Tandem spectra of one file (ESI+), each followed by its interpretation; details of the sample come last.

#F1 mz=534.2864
weak (<15%): 121.0643 [C8H9O+]	145.0862 [C7H13O3+]	145.1061	165.0890 [C8H14NaO2+]	184.0739 [C10H11NNaO+]	193.0866 [C11H13O3+]	194.0839 [C7H16NO3S+]	233.1882 [C14H26NaO+]	277.2119	317.2045	403.2308 [C24H35O3S+ (loss of C3H10NNaO3)]	475.3011 [C26H44NaO6+ (loss of CHNS)]	476.3103 [C26H45NaO6+•]	531.3849	532.3926
strong (>50%): 534.2863 [C27H45NNaO6S+ (precursor)]
Best ion formula, uncertain: C27H45NNaO6S+. tR 447 s.

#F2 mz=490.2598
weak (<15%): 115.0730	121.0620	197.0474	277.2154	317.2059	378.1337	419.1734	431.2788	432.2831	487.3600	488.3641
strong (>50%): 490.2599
Best ion formula, uncertain: C25H41NNaO5S+. Another ion of the same compound would help confirm this. tR 448 s.

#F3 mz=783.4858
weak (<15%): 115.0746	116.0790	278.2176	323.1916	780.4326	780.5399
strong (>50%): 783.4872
Ion formula C40H72NaO13+; adduct and structure open. Another ion of the same compound would help confirm this. tR 455 s.

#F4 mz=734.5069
weak (<15%): 116.0785	121.0659	133.0843	147.0800	149.0941	159.1022 [C8H15O3+]	165.0894	209.1173	247.1521	259.2071	278.2198	321.2442
medium (15-50%): 233.1898 [C16H25O+]	277.2155 [C18H29O2+]	734.5034 [C38H72NO12+ (precursor)]
strong (>50%): 115.0753 [C6H11O2+]
Tentatively CCCCCCCCc1ccc(OCCOCCOCCOCCOCCOCCOCCOCCOCCOCCOC(=O)CCC)cc1 (C38H68O12, [M+NH4]+). Class: Phenol ethers. tR 457 s.
Structure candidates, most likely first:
- 60% CCCCCCCCc1ccc(OCCOCCOCCOCCOCCOCCOCCOCCOCCOCCOC(=O)CCC)cc1 as [M+NH4]+
- 5% C=COCCOCCOCCOCCOCCOCCOCCOCCOCCOCCOCCOc1ccc(CCCCCCCC)cc1 as [M+NH4]+
- 4% CCCCCCCCc1ccc(OCCOCCOCCOCCOCCOCCOCCOCCOCCOCCOCCOCCN)cc1 as [M+H]+
- 3% CCCC(=O)OCCOCCOCCOCCOCCOCCOCCOCCOCCOCCOc1ccc(C(C)(C)CC(C)(C)C)cc1 as [M+NH4]+ (in silico)
- 28% none of these

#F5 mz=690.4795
weak (<15%): 89.0605	116.0778	121.0658	147.0792	159.1008 [C8H15O3+]	165.0910 [C10H13O2+]	247.1524	278.2226
medium (15-50%): 233.1909	277.2148 [C18H29O2+]	690.4798 [C36H68NO11+ (precursor)]
strong (>50%): 115.0748 [C6H11O2+]
Tentatively CCCCCCCCc1ccc(OCCOCCOCCOCCOCCOCCOCCOCCOCCOC(=O)CCC)cc1 (C36H64O11, [M+NH4]+). tR 458 s.
Structure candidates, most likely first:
- 62% CCCCCCCCc1ccc(OCCOCCOCCOCCOCCOCCOCCOCCOCCOC(=O)CCC)cc1 as [M+NH4]+
- 6% C=COCCOCCOCCOCCOCCOCCOCCOCCOCCOCCOc1ccc(CCCCCCCC)cc1 as [M+NH4]+
- 5% CCCCCCCCc1ccc(OCCOCCOCCOCCOCCOCCOCCOCCOCCOCCOCCN)cc1 as [M+H]+
- 27% none of these

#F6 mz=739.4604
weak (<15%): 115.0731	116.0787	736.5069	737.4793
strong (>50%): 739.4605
Ion formula C38H68NaO12+; adduct and structure open. Another ion of the same compound would help confirm this. tR 458 s.

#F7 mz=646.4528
weak (<15%): 89.0603	116.0785	121.0630	133.0838	147.0839	165.0908 [C10H13O2+]	233.1911	234.1894	277.2167 [C18H29O2+]	278.2217
medium (15-50%): 646.4556 [C34H64NO10+ (precursor)]
strong (>50%): 115.0754 [C6H11O2+]
Tentatively CCCCCCCCc1ccc(OCCOCCOCCOCCOCCOCCOCCOCCOC(=O)CCC)cc1 (C34H60O10, [M+NH4]+). tR 462 s.
Structure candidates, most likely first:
- 70% CCCCCCCCc1ccc(OCCOCCOCCOCCOCCOCCOCCOCCOC(=O)CCC)cc1 as [M+NH4]+
- 5% CCCCCCCCc1ccc(OCCOCCOCCOCCOCCOCCOCCOCCOCCOCCN)cc1 as [M+H]+
- 5% C=COCCOCCOCCOCCOCCOCCOCCOCCOCCOc1ccc(CCCCCCCC)cc1 as [M+NH4]+
- 20% none of these

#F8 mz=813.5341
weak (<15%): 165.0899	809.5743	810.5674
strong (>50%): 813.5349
Best ion formula, uncertain: C42H78NaO13+. Another ion of the same compound would help confirm this. tR 462 s.

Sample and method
Source: Homo sapiens
Acquired on: maXis
Preparation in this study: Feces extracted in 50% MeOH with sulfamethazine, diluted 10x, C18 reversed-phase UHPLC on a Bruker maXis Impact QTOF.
Method: C18 RP-UHPLC, Bruker maXis Impact
Clinical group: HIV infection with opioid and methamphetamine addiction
Material: feces
Extract: 50% methanol
Treatment: with buffer
Study: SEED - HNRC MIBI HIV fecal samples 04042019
